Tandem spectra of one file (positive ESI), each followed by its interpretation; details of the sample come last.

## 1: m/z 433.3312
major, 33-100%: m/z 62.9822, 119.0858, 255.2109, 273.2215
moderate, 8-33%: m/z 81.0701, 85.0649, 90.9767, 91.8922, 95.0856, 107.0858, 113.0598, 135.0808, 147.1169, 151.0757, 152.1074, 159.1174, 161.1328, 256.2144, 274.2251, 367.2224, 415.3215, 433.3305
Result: Losses from the precursor: H2O to 415.3215. Peaks explained: 415.3215 C27H43O3+, 273.2215 C19H29O+, 255.2109 C19H27+, 119.0858 C9H11+. C27H45O4+; most likely C27H44O4 as [M+H]+. No structure assigned. Estimated probability 0.85. RT = 353 s

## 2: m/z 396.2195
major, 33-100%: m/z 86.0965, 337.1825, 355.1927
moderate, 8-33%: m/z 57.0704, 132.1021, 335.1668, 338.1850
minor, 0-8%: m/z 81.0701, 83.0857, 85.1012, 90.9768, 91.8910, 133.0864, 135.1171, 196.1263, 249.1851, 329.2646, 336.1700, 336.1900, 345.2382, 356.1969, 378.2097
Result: Fragments with one fitting formula: 135.1171 C10H15+, 132.1021 C6H14NO2+, 86.0965 C5H12N+, 85.1012 C6H13+, 57.0704 C4H9+. Commonly read as 86.0965 (leucine or isoleucine immonium), though other structures fit. Candidate ion formulas, none certain: C21H34NO4S+, score 0.28. RT = 359 s

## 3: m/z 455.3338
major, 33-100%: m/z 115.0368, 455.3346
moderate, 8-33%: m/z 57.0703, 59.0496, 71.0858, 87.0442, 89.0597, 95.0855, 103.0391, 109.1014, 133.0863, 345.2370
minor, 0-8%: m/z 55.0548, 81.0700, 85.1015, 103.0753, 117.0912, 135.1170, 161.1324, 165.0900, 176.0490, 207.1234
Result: C24H48NaO6+; most likely C24H48O6 as [M+Na]+. No structure assigned. Class: Fatty Acyls. A better scan would help confirm this. Estimated probability 0.87. RT = 360 s

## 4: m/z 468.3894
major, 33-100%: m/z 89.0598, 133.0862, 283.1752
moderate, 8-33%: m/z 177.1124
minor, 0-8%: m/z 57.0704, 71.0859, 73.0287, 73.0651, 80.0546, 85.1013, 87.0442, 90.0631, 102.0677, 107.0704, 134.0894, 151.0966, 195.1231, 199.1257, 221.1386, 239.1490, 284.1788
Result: Fragment formulas: 283.1752 C12H27O7+, 71.0859 C5H11+, 57.0704 C4H9+. C24H54NO7+; most likely C24H50O7 as [M+NH4]+. No structure assigned. Class: Organooxygen compounds. Estimated probability 0.83. RT = 359 s.
Candidates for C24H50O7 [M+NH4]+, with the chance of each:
  Hexaethylene glycol monododecyl ether, CCCCCCCCCCCCOCCOCCOCCOCCOCCOCCO (38%)
  CCCCCCCCCCC(C)OCCOCCOCCOCCOCCOCCO (in silico) (5%)
  something else (57%)

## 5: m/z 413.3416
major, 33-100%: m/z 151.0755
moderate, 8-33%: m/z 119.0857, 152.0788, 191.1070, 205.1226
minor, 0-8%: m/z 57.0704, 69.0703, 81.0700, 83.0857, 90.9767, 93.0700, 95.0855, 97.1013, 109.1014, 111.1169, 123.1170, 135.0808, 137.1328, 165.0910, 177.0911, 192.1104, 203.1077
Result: Fragment formulas: 191.1070 C12H15O2+, 151.0755 C9H11O2+. Tentatively CC(C)=CCCC(C)CCCC(C)=CCCC1(C)CCc2cc(O)c(C)c(C)c2O1 or a related isomer (C28H44O2, [M+H]+). Class: Prenol lipids. Estimated probability 0.51. RT = 349 s.
Candidates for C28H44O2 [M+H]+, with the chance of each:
  CC(C)=CCCC(C)CCCC(C)=CCCC1(C)CCc2cc(O)c(C)c(C)c2O1 (31%)
  CC(=CCCC1(C)CCc2c(C)c(O)cc(C)c2O1)CCC=C(C)CCCC(C)C (18%)
  C=CC(C(C)CCC=C(C)CCCC(C)C)C1(C)CCc2c(C)c(O)cc(C)c2O1 (4%)
  something else (47%)

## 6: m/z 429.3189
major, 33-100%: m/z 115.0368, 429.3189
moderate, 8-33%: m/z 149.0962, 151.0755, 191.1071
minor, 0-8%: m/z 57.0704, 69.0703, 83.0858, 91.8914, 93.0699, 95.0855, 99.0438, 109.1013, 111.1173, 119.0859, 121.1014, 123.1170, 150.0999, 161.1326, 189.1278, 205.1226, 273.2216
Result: C22H46NaO6+; most likely C22H46O6 as [M+Na]+. No structure assigned. A better scan would help confirm this. Estimated probability 0.72. RT = 347 s

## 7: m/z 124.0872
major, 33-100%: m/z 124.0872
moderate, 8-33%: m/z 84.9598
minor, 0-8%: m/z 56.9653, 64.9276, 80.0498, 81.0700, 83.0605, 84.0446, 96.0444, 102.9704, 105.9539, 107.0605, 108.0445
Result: Losses from the precursor: NH3 to 107.0605. Ion formula probably C6H10N3+. The call may need more than this one scan. RT = 344 s

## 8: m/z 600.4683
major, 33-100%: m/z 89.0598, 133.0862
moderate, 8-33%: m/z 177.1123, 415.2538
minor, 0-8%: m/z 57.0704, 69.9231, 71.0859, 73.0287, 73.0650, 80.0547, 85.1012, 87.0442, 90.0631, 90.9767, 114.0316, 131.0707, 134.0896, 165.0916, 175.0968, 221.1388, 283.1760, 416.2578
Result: Fragment formulas: 415.2538 C18H39O10+, 177.1123 C8H17O4+, 133.0862 C6H13O3+, 89.0598 C4H9O2+. [M+NH4]+ of C30H62O10; probably Polidocanol, CCCCCCCCCCCCOCCOCCOCCOCCOCCOCCOCCOCCOCCO or a near isomer. Class: Organooxygen compounds. Estimated probability 0.84. RT = 355 s.
Candidates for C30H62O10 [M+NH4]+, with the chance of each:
  Polidocanol, CCCCCCCCCCCCOCCOCCOCCOCCOCCOCCOCCOCCOCCO (84%)
  something else (16%)

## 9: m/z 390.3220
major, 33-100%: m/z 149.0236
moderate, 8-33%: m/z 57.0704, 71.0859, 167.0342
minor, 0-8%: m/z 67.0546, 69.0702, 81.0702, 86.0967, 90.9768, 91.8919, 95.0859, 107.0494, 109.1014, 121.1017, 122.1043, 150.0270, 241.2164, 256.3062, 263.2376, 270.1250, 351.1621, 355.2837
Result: C21H44NO5+; most likely C21H40O5 as [M+NH4]+. No structure assigned. RT = 350 s

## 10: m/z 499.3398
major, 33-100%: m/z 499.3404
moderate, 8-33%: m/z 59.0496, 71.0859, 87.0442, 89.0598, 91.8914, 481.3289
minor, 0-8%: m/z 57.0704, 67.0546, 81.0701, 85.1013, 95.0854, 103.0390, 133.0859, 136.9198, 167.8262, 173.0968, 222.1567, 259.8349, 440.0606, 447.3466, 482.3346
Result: Losses from the precursor: H2O to 481.3289. C29H48NaO5+; most likely C29H48O5 as [M+Na]+. No structure assigned. Class: Prenol lipids. A better scan would help confirm this. Estimated probability 0.91. RT = 355 s.
Candidates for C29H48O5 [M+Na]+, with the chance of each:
  CC1=C(C)C(=O)C(CCC(C)(O)CCCC(C)CCCC(C)CCCC(C)C(=O)O)=C(C)C1=O (19%)
  Cc1c(C)c2c(c(C)c1O)CCC(C)(CCCC(C)CCCC(C)(O)CCCC(C)C(=O)O)O2 (in silico) (8%)
  something else (73%)

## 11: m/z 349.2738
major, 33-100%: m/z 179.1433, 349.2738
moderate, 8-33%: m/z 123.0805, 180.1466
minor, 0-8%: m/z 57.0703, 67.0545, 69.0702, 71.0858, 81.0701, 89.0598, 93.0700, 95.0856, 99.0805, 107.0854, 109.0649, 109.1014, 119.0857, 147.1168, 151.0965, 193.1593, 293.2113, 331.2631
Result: Peaks explained: 179.1433 C12H19O+, 123.0805 C8H11O+. Tentatively 12,15-Epoxy-13,14-dimethyleicosa-10,12,14-trienoic acid, CCCCCc1oc(C=CCCCCCCCCC(=O)O)c(C)c1C or a related isomer (C22H36O3, [M+H]+). Estimated probability 0.51. RT = 358 s.
Candidates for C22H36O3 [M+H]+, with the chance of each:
  12,15-Epoxy-13,14-dimethyleicosa-10,12,14-trienoic acid, CCCCCc1oc(C=CCCCCCCCCC(=O)O)c(C)c1C (42%)
  10-(4-octylfuran-3-yl)dec-8-enoic acid, CCCCCCCCc1cocc1CC=CCCCCCCC(=O)O (4%)
  something else (54%)

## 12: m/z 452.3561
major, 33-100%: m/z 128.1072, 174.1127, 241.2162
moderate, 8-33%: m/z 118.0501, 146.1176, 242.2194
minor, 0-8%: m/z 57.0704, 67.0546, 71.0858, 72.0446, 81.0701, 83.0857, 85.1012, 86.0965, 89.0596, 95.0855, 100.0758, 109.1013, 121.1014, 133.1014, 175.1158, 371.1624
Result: Ion formula probably C23H50NO7+. A better scan would help confirm this. Estimated probability 0.71. RT = 347 s

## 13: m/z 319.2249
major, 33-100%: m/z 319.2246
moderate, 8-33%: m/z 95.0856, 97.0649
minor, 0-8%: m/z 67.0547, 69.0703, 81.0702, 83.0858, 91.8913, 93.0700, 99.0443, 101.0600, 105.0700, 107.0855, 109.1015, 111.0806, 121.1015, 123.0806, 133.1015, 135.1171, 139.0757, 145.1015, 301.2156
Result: Losses from the precursor: H2O to 301.2156. Ion formula probably C18H32NaO3+. Another ion of the same compound would help confirm this. Estimated probability 0.79. RT = 346 s

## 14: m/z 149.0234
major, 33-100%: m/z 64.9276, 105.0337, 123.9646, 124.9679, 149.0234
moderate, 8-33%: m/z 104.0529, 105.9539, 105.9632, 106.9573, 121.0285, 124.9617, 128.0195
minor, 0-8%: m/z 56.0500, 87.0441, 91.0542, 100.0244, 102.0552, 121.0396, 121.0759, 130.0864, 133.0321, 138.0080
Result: Losses from the precursor: CO to 121.0285, CO2 to 105.0337. Peaks explained: 121.0285 C7H5O2+, 105.0337 C7H5O+. Ion formula probably C8H5O3+. May be an in-source fragment. Some main peaks are unassigned, so the spectrum may be mixed. RT = 350 s

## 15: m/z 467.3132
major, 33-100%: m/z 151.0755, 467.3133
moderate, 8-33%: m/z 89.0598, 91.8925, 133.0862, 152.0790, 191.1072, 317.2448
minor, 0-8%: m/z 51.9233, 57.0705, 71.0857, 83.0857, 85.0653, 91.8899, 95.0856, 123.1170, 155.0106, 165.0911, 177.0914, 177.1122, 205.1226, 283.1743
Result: Peaks explained: 191.1072 C12H15O2+, 151.0755 C9H11O2+. C28H44NaO4+; most likely C28H44O4 as [M+Na]+. No structure assigned. Class: Prenol lipids. Estimated probability 0.73. RT = 355 s

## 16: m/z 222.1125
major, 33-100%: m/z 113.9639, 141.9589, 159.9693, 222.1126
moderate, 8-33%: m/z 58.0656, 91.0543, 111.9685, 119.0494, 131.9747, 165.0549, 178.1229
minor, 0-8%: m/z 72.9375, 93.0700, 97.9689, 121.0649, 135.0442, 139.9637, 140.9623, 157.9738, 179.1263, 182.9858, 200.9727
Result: Losses from the precursor: CO2 to 178.1229. Fragment formulas: 178.1229 C11H16NO+, 165.0549 C9H9O3+, 119.0494 C8H7O+, 58.0656 C3H8N+. Ion formula probably C12H16NO3+. Some main peaks are unassigned, so the spectrum may be mixed. RT = 354 s

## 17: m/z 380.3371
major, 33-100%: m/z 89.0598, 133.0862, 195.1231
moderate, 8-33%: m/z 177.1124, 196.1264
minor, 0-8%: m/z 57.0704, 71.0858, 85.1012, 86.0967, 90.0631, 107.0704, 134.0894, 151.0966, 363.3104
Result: Assigned ions: 195.1231 C8H19O5+, 151.0966 C6H15O4+, 107.0704 C4H11O3+. Tentatively 3,6,9,12-Tetraoxatetracosan-1-ol, CCCCCCCCCCCCOCCOCCOCCOCCO or a related isomer (C20H42O5, [M+NH4]+). Class: Organooxygen compounds. Estimated probability 0.69. RT = 361 s.
Candidates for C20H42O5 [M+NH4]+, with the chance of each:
  3,6,9,12-Tetraoxatetracosan-1-ol, CCCCCCCCCCCCOCCOCCOCCOCCO (69%)
  2-[2-[2-(2-dodecan-2-yloxyethoxy)ethoxy]ethoxy]ethanol, CCCCCCCCCCC(C)OCCOCCOCCOCCO (9%)
  2-[2-[2-(2-dodecan-3-yloxyethoxy)ethoxy]ethoxy]ethanol, CCCCCCCCCC(CC)OCCOCCOCCOCCO (6%)
  something else (16%)

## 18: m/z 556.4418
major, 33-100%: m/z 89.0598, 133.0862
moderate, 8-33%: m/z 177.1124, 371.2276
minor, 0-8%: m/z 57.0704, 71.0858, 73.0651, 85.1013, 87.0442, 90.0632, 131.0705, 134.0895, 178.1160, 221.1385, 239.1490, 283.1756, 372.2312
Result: Peaks explained: 371.2276 C16H35O9+, 177.1124 C8H17O4+, 133.0862 C6H13O3+, 89.0598 C4H9O2+. [M+NH4]+ of C28H58O9; probably Octaethylene glycol monododecyl ether, CCCCCCCCCCCCOCCOCCOCCOCCOCCOCCOCCOCCO or a near isomer. Class: Organooxygen compounds. Estimated probability 0.73. RT = 356 s.
Candidates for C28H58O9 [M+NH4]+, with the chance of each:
  Octaethylene glycol monododecyl ether, CCCCCCCCCCCCOCCOCCOCCOCCOCCOCCOCCOCCO (73%)
  something else (27%)

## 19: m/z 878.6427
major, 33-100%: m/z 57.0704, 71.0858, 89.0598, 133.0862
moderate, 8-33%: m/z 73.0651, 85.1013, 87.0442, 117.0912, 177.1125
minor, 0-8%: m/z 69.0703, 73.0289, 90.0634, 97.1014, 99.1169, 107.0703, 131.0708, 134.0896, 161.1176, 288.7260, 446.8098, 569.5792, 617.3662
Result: Fragments: 133.0862 C6H13O3+, 89.0598 C4H9O2+. Tentatively CCCCCCCCCCCCCOCCOCCOCCOCCOCCOCCOCCOCCOCCOCCOCCOCCOCCOCCOCCO or a related isomer (C43H88O16, [M+NH4]+). Estimated probability 0.51. RT = 357 s.
Candidates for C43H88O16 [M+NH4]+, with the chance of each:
  CCCCCCCCCCCCCOCCOCCOCCOCCOCCOCCOCCOCCOCCOCCOCCOCCOCCOCCOCCO (28%)
  CC(C)CCCCCCCCCCOCCOCCOCCOCCOCCOCCOCCOCCOCCOCCOCCOCCOCCOCCOCCO (7%)
  something else (65%)

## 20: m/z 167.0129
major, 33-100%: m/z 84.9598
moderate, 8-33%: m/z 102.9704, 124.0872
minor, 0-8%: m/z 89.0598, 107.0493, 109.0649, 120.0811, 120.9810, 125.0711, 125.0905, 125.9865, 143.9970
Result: Reads as calcium adduct ion (CaC5H7N2O2+). Estimated probability 0.89. RT = 344 s

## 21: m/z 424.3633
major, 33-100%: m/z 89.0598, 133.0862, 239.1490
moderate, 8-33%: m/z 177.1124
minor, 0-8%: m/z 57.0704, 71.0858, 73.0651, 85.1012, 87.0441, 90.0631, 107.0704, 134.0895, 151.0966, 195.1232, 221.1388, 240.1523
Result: Fragment formulas: 239.1490 C10H23O6+, 151.0966 C6H15O4+, 71.0858 C5H11+, 57.0704 C4H9+. [M+NH4]+ of C22H46O6; probably Laureth-5, CCCCCCCCCCCCOCCOCCOCCOCCOCCO or a near isomer. Class: Organooxygen compounds. Estimated probability 0.78. RT = 360 s.
Candidates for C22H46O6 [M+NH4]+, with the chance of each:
  Laureth-5, CCCCCCCCCCCCOCCOCCOCCOCCOCCO (49%)
  CCCCCCCCCCC(C)OCCOCCOCCOCCOCCO (17%)
  CCCCCCCCCC(CC)OCCOCCOCCOCCOCCO (9%)
  CCCCCCCC(CCCC)OCCOCCOCCOCCOCCO (4%)
  something else (21%)

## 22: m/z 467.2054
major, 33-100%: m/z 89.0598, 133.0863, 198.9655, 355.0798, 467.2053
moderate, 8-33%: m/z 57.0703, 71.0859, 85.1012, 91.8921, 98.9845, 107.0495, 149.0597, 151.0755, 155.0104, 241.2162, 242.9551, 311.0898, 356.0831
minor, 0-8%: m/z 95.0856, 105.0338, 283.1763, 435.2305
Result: Fragments with one fitting formula: 133.0863 C6H13O3+, 89.0598 C4H9O2+, 85.1012 C6H13+, 71.0859 C5H11+, 57.0703 C4H9+. Commonly read as 133.0863 (polyethylene glycol unit), 89.0598 (polyethylene glycol unit), though other structures fit. Candidate ion formulas, none certain: C19H35N2O9S+, score 0.18. RT = 350 s

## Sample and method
Organism or sample type: Homo sapiens
Instrument: Q Exactive
Study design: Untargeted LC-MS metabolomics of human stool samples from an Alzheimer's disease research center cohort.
Material: stool
Data set: U19 Stanford ADRC Samples
MassIVE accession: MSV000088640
